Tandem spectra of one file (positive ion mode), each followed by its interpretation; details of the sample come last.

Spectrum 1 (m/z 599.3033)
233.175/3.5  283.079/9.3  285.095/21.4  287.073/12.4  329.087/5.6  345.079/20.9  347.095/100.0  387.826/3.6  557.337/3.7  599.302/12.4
Fragments: 345.079 C12H18NaO10+, 287.073 C10H16NaO8+. Likely formula C28H48O12 ([M+Na]+, ion C28H48NaO12+). Elutes at 739 s.

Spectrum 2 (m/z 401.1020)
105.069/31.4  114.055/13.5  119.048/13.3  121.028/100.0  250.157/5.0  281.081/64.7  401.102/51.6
Best ion formula, uncertain: C24H17O6+. Elutes at 742 s.

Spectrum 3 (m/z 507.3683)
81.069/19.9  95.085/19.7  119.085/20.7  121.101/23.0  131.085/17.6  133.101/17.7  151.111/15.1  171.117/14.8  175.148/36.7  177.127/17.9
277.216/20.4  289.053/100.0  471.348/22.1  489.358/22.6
Fragments: 175.148 C13H19+, 121.101 C9H13+, 119.085 C9H11+. Ion formula C30H51O6+; adduct and structure open. Elutes at 714 s.

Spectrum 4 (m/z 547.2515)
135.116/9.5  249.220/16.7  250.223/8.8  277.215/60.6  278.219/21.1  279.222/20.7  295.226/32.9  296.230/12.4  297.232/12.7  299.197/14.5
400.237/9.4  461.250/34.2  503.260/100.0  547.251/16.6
Losses from the precursor: CO2 to 503.260, C3H2O3 to 461.250. Best ion formula, uncertain: C27H40NaO10+. Elutes at 715 s.

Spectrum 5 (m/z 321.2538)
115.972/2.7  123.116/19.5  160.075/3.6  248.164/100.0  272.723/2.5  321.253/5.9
Fragment formulas: 248.164 C15H22NO2+, 123.116 C9H15+. Likely formula C19H32N2O2 ([M+H]+, ion C19H33N2O2+). Elutes at 704 s.

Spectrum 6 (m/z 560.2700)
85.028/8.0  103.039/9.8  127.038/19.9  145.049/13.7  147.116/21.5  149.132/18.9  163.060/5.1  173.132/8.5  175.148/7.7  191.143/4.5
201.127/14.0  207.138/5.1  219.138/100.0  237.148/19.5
Likely formula C26H38O12 ([M+NH4]+, ion C26H42NO12+). Elutes at 696 s.

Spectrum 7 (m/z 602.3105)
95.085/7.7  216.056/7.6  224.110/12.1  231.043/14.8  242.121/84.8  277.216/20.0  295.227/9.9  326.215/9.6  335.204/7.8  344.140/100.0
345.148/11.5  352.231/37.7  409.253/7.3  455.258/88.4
By mass alone: 95.085 C7H11+. Elutes at 707 s.

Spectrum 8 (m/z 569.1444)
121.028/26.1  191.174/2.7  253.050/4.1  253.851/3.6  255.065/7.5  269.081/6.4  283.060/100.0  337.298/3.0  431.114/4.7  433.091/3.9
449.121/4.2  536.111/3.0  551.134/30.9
Likely formula C32H24O10 ([M+H]+, ion C32H25O10+). Elutes at 732 s.

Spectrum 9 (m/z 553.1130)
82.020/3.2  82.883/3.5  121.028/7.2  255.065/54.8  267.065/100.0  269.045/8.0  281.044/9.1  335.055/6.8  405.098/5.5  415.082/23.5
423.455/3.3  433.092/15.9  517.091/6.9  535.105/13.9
Best ion formula, uncertain: C31H21O10+. Elutes at 743 s.

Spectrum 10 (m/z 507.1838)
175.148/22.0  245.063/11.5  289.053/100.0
Best ion formula, uncertain: C23H32NaO11+. Elutes at 704 s.

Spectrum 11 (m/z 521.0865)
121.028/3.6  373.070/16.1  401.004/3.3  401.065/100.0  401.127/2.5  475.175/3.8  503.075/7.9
Fragments: 401.065 C23H13O7+, 373.070 C22H13O6+. Best ion formula, uncertain: C30H17O9+. Elutes at 735 s.

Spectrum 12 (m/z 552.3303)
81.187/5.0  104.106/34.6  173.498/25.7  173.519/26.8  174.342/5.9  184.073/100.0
Best ion formula, uncertain: C26H51NO9P+. Elutes at 730 s.

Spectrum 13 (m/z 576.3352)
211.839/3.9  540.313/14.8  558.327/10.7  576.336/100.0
Losses from the precursor: 2 H2O to 540.313. Best ion formula, uncertain: C32H50NO6S+. Elutes at 705 s.
Chance of each structure for C32H49NO6S [M+H]+: CC(CCC(=O)OCCc1ccc(S(N)(=O)=O)cc1)C1CCC2C3C(O)CC4CC(O)CCC4(C)C3CCC12C: 26%; CC(CCC(=O)OCCc1ccc(S(N)(=O)=O)cc1)C1CCC2C3CCC4CC(O)CCC4(C)C3CC(O)C12C: 4%; other: 70%

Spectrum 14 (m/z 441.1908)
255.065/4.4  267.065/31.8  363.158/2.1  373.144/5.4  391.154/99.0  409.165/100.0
Likely formula C25H28O7 ([M+H]+, ion C25H29O7+). Elutes at 700 s.

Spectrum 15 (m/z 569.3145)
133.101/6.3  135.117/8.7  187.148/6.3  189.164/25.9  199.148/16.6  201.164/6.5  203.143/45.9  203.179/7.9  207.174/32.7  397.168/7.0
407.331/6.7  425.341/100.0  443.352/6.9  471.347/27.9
Fragments: 207.174 C14H23O+, 203.143 C14H19O+. Likely formula C30H48O8S ([M+H]+, ion C30H49O8S+). Elutes at 693 s.

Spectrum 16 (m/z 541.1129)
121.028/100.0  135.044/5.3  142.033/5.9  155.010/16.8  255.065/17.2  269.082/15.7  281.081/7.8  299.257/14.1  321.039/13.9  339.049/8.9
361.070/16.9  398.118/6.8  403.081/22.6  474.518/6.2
Likely formula C30H20O10 ([M+H]+, ion C30H21O10+). Elutes at 721 s.

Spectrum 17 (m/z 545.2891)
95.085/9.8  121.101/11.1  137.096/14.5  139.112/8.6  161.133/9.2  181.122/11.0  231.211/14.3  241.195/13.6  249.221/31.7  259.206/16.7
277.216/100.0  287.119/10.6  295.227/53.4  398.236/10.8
Best ion formula, uncertain: C26H45N2O8S+. Elutes at 715 s.

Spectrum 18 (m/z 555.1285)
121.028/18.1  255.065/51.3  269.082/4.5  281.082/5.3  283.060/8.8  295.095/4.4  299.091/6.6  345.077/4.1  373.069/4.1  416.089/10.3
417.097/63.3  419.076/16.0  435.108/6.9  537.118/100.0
Best ion formula, uncertain: C31H23O10+. Elutes at 712 s.

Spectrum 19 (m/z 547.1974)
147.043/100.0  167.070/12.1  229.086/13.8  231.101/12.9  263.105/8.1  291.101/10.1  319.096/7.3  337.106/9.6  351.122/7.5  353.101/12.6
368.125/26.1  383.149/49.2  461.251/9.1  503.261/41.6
Best ion formula, uncertain: C31H31O9+. Elutes at 728 s.

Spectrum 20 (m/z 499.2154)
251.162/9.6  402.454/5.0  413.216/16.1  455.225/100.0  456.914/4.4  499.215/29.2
Likely formula C22H36O11 ([M+Na]+, ion C22H36NaO11+). Elutes at 720 s.

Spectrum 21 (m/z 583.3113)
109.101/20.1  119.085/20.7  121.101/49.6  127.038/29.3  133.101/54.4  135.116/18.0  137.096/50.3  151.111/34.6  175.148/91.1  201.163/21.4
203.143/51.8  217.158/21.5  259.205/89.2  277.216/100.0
Losses from the precursor: C12H20O10 to 259.205. Best ion formula, uncertain: C30H47O11+. Elutes at 716 s.

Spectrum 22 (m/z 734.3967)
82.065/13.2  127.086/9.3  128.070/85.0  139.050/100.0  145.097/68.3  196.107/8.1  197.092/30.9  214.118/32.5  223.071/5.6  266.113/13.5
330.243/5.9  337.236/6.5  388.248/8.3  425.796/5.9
By mass alone: 145.097 C6H13N2O2+, 139.050 C6H7N2O2+, 128.070 C6H10NO2+, 127.086 C6H11N2O+, 82.065 C5H8N+. Tentative formulas, best first: C36H56N5O11+ 0.10. Elutes at 730 s.

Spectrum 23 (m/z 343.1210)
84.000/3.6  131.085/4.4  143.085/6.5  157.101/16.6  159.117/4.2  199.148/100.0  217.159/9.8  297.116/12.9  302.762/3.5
Losses from the precursor: CH2O2 to 297.116. By mass alone: 157.101 C12H13+, 143.085 C11H11+. Tentative formulas, best first: C16H23O6S+ 0.33. Elutes at 745 s.

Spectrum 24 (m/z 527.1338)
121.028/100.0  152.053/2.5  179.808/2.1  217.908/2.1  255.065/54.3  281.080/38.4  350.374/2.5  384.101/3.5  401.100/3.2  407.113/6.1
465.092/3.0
Best ion formula, uncertain: C30H23O9+. Elutes at 709 s.

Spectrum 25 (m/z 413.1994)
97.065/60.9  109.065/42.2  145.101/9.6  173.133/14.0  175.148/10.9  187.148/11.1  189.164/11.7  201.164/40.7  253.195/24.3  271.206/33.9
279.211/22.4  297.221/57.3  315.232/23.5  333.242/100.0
Losses from the precursor: SO3 to 333.242. Likely formula C21H32O6S ([M+H]+, ion C21H33O6S+). Elutes at 695 s.

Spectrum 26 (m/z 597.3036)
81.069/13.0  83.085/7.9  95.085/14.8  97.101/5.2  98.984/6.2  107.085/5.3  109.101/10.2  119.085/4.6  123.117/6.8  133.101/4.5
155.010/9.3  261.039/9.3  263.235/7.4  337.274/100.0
Fragments: 109.101 C8H13+, 95.085 C7H11+, 81.069 C6H9+. Ion formula C27H50O12P+; adduct and structure open. Elutes at 694 s.

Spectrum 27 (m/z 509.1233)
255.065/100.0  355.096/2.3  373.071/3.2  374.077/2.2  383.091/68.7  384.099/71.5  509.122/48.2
Best ion formula, uncertain: C30H21O8+. Another ion of the same compound would help confirm this. Elutes at 693 s.

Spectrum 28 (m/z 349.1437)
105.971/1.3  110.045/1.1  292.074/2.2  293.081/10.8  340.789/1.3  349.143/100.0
Losses from the precursor: C4H8 to 293.081. Best ion formula, uncertain: C22H21O4+. This scan alone may not settle the call. Elutes at 711 s.

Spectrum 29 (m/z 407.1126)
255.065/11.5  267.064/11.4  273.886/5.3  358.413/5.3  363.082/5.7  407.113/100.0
Best ion formula, uncertain: C23H19O7+. Elutes at 698 s.

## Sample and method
Species: Sorghum bicolor
Mass spectrometer: Orbitrap Fusion
Preparation in this study: Roots ground under dry ice, methanol-chloroform-water extraction, polar phase concentrated 5x; Acquity HSS T3 UPLC, water/acetonitrile with formic acid, Orbitrap Fusion, positive ESI, data-dependent HCD MS2.
Method: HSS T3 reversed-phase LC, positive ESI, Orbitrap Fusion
Material: root
Strain: accession PI56
Dataset: Sorghum Root Metabolomics
Accession: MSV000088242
